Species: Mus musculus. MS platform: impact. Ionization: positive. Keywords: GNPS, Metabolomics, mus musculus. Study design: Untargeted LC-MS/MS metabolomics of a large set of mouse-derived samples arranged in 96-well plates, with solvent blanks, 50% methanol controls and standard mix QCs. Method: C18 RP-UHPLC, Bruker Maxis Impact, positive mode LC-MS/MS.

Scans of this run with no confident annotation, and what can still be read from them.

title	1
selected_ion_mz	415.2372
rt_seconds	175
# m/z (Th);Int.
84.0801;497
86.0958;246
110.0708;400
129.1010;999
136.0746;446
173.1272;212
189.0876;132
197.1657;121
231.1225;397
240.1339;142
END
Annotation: By mass alone: 86.0958 C5H12N+, 84.0801 C5H10N+. No confident formula. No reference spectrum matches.

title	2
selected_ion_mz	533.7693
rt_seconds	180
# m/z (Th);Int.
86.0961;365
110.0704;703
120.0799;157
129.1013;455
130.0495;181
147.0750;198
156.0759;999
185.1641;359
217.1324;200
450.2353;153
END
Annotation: By mass alone: 147.0750 C5H11N2O3+, 130.0495 C5H8NO3+, 86.0961 C5H12N+. No confident formula. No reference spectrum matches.

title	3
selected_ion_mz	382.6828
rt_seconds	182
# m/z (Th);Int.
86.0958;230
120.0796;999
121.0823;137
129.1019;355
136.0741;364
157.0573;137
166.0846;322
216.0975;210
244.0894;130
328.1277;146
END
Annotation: By mass alone: 86.0958 C5H12N+. No confident formula. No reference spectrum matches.

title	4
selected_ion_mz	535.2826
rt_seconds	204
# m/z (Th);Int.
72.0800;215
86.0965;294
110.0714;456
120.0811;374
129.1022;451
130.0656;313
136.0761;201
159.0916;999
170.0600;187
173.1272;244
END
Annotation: By mass alone: 136.0761 C8H10NO+, 130.0656 C9H8N+, 129.1022 C6H13N2O+, 86.0965 C5H12N+, 72.0800 C4H10N+. Formula candidates: C28H43N2O6S+ (96% of fragment height). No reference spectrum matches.

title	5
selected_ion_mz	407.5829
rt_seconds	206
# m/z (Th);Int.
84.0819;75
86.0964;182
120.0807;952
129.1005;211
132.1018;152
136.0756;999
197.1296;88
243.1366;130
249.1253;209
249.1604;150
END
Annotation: By mass alone: 136.0756 C8H10NO+, 132.1018 C6H14NO2+, 86.0964 C5H12N+. No confident formula. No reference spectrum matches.

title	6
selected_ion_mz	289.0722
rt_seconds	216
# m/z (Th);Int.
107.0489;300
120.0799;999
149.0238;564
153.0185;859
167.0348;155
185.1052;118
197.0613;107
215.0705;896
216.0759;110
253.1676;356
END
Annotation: Mass differences fit C2H2O3 to 215.0705. No confident formula. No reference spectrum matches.

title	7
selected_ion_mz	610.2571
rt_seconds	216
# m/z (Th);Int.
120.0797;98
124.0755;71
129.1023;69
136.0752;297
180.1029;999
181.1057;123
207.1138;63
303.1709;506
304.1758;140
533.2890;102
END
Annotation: By mass alone: 129.1023 C6H13N2O+. No confident formula. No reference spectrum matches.

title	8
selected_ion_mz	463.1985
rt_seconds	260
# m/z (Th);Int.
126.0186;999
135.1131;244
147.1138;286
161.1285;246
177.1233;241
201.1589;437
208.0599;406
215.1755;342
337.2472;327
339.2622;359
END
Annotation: By mass alone: 126.0186 C5H4NO3+. No confident formula. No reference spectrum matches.
